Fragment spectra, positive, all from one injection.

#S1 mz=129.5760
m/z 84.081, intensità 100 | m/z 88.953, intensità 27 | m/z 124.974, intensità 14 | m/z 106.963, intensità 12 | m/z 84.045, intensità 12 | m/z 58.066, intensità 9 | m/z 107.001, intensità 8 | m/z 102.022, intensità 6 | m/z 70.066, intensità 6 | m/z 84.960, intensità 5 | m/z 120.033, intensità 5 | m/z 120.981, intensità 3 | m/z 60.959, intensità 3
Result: Not annotated. Elutes at 96 s.

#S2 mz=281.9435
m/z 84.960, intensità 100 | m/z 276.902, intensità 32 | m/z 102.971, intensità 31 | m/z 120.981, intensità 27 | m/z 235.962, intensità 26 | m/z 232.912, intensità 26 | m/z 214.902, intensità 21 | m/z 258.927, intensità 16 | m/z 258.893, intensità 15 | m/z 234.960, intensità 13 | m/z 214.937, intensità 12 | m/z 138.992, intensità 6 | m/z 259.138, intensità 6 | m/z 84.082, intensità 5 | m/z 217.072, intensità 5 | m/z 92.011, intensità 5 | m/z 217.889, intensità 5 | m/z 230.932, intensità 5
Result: Reads as inorganic or metal-containing ion. Elutes at 96 s.

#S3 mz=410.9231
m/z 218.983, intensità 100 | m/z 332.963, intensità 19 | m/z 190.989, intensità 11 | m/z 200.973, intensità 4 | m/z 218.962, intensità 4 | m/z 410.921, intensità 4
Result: Reads as inorganic or metal-containing ion. Elutes at 96 s.

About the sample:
Acquired on: Q Exactive
Material: sewage sludge
Method: iterative inclusion list acquisition
Data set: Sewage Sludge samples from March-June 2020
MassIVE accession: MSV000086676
